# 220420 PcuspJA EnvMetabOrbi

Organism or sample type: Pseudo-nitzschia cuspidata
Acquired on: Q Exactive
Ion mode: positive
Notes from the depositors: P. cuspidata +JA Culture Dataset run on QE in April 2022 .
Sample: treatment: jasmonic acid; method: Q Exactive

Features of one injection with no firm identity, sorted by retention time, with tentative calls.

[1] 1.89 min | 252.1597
strong (>30%): 252.1597 [C14H22NO3+ (precursor)] 91.0543 [C7H7+]
medium (5-30%): 136.0620 234.1121
weak (<5%): 160.0971 [C7H14NO3+] 220.1272 142.0862 [C7H12NO2+] 171.1019 [C9H15O3+] 117.0701 [C9H9+] 117.0550 [C5H9O3+] 234.1494
ID: Ion formula probably C14H22NO3+. (p = 0.79)

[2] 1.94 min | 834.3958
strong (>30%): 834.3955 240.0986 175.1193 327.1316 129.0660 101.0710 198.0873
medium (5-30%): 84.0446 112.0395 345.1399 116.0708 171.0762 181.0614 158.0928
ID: Low-mass fragments fit 171.0762 C7H11N2O3+, 158.0928 C6H12N3O2+, 129.0660 C5H9N2O2+, 116.0708 C5H10NO2+, 112.0395 C5H6NO2+, 101.0710 C4H9N2O+, 84.0446 C4H6NO+. Commonly read as 84.0446 (glutamate or glutamine fragment), though other structures fit.

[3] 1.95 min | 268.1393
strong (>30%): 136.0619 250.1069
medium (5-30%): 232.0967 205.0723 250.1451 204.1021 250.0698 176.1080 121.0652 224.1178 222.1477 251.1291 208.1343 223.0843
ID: Ion formula probably C10H22NO7+. The call may need more than this one scan.

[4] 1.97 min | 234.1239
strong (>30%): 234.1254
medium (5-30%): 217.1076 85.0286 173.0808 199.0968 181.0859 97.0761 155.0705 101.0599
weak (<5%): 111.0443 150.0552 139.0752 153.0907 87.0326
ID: Low-mass fragments fit 155.0705 C8H11O3+, 111.0443 C6H7O2+, 101.0599 C5H9O2+, 97.0761 C5H9N2+, 85.0286 C4H5O2+.

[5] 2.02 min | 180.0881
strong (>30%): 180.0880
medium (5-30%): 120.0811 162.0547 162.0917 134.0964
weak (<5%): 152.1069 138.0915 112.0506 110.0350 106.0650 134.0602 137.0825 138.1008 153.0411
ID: Ion formula probably C7H10N5O+. The call may need more than this one scan.

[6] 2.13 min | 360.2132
strong (>30%): 86.0966 [C5H12N+] 185.1650 [C10H21N2O+]
medium (5-30%): 213.1599 [C11H21N2O2+] 325.0929 200.1837 279.0873 87.0998 307.0817 199.1805 [C11H23N2O+] 133.0609 [C4H9N2O3+] 148.0606 [C5H10NO4+] 163.0757 [C10H11O2+] 325.1284 289.1069
ID: Ion C16H30N3O6+, likely [M+H]+ of C16H29N3O6; structure open. (p = 0.83).
Possible structures for C16H29N3O6 [M+H]+ (probability): Ile-Val-Glu, CCC(C)C(N)C(=O)NC(C(=O)NC(CCC(=O)O)C(=O)O)C(C)C: 0.14; Leu-Val-Glu, CC(C)CC(N)C(=O)NC(C(=O)NC(CCC(=O)O)C(=O)O)C(C)C: 0.09; Val-Ile-Glu, CCC(C)C(NC(=O)C(N)C(C)C)C(=O)NC(CCC(=O)O)C(=O)O: 0.06; Val-Leu-Glu, CC(C)CC(NC(=O)C(N)C(C)C)C(=O)NC(CCC(=O)O)C(=O)O: 0.05; none of these: 0.66

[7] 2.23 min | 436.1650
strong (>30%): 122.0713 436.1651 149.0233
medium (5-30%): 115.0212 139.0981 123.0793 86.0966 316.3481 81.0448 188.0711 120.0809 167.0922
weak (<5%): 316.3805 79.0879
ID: Low-mass fragments fit 139.0981 C6H11N4+, 122.0713 C6H8N3+, 120.0809 C8H10N+, 86.0966 C5H12N+, 81.0448 C4H5N2+. Ranked ion formulas (unconfirmed): C19H26N5O5S+ (score 0.33, explains 72%).

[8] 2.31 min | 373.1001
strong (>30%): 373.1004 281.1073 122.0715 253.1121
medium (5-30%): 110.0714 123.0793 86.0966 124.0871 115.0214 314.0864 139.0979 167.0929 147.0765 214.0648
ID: Low-mass fragments fit 167.0929 C7H11N4O+, 147.0765 C5H11N2O3+, 139.0979 C6H11N4+, 124.0871 C6H10N3+, 122.0715 C6H8N3+, 110.0714 C5H8N3+, 86.0966 C5H12N+. Commonly read as 110.0714 (histidine immonium), 86.0966 (leucine or isoleucine immonium), though other structures fit. Ranked ion formulas (unconfirmed): C14H21N4O4S2+ (score 0.25, explains 89%).

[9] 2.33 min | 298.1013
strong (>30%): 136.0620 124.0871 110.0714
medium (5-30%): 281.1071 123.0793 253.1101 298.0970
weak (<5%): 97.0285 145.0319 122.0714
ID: Low-mass fragments fit 136.0620 C5H6N5+, 124.0871 C6H10N3+, 110.0714 C5H8N3+. Commonly read as 136.0620 (protonated adenine), 110.0714 (histidine immonium), though other structures fit.

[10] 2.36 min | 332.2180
strong (>30%): 86.0966 [C5H12N+] 199.1807 [C11H23N2O+]
medium (5-30%): 227.1758 [C12H23N2O2+] 132.1021 [C6H14NO2+] 187.1080 [C8H15N2O3+] 155.0818 [C7H11N2O2+] 173.0922 [C7H13N2O3+] 219.1342 [C9H19N2O4+]
weak (<5%): 201.0871 [C8H13N2O4+] 102.0552 297.0979
ID: Ion C15H30N3O5+, likely [M+H]+ of C15H29N3O5; structure open. (p = 0.96).
Possible structures for C15H29N3O5 [M+H]+ (probability): Ile-Ile-Ser, CCC(C)C(N)C(=O)NC(C(=O)NC(CO)C(=O)O)C(C)CC: 0.09; Ile-Leu-Ser, CCC(C)C(N)C(=O)NC(CC(C)C)C(=O)NC(CO)C(=O)O: 0.08; Leu-Ile-Ser, CCC(C)C(NC(=O)C(N)CC(C)C)C(=O)NC(CO)C(=O)O: 0.07; Leu-Leu-Ser, CC(C)CC(N)C(=O)NC(CC(C)C)C(=O)NC(CO)C(=O)O: 0.05; none of these: 0.71

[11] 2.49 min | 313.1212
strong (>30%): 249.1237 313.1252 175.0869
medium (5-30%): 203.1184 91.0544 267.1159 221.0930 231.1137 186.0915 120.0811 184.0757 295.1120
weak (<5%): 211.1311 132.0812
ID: Neutral losses: CH2O2 to 267.1159. Ranked ion formulas (unconfirmed): C14H21N2O4S+ (score 0.73, explains 85%). The first would be C14H20N2O4S as [M+H]+. Under C14H21N2O4S+: fragment formulas: 295.1120 C14H19N2O3S+, 267.1159 C13H19N2O2S+, 249.1237 C13H17N2O3+, 231.1137 C13H15N2O2+, 221.0930 C11H13N2O3+, 203.1184 C12H15N2O+, 186.0915 C12H12NO+, 184.0757 C12H10NO+, 175.0869 C10H11N2O+, 132.0812 C9H10N+, 120.0811 C8H10N+, 91.0544 C7H7+.

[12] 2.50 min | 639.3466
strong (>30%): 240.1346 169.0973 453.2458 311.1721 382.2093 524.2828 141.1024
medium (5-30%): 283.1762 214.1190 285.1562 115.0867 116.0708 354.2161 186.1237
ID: Low-mass fragments fit 169.0973 C8H13N2O2+, 141.1024 C7H13N2O+, 116.0708 C5H10NO2+, 115.0867 C5H11N2O+. Ranked ion formulas (unconfirmed): C28H47N8O9+ (score 0.08, explains 100%).

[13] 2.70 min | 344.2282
strong (>30%): 89.0598 [C4H9O2+] 133.0860 327.2014 [C14H31O8+]
medium (5-30%): 177.1123 [C8H17O4+] 87.0443 [C4H7O2+] 116.0706 309.0967 86.0968 185.0931
weak (<5%): 291.0864 229.1553 263.0912 283.1751 309.1370
ID: Likely heptaethylene glycol, OCCOCCOCCOCCOCCOCCOCCO or a close isomer (C14H30O8, [M+NH4]+). (p = 0.88).
Possible structures for C14H30O8 [M+NH4]+ (probability): heptaethylene glycol, OCCOCCOCCOCCOCCOCCOCCO: 0.14; none of these: 0.86

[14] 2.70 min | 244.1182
strong (>30%): 85.0286 [C4H5O2+] 185.0811 [C9H13O4+]
medium (5-30%): 83.0494 [C5H7O+] 163.0756 [C10H11O2+] 101.0599 [C5H9O2+] 209.0811 [C11H13O4+] 191.0706 [C11H11O3+] 145.0649 [C10H9O+]
weak (<5%): 173.0598 [C11H9O2+] 117.0701 [C9H9+]
ID: Composition C11H18NO5+; not identified further. This scan alone may not settle the call. (p = 0.95)

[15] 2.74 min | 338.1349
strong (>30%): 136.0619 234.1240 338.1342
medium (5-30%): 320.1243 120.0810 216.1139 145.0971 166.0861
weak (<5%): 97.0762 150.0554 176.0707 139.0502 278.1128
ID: Ion C15H20N3O6+, likely [M+H]+ of C15H19N3O6; structure open.
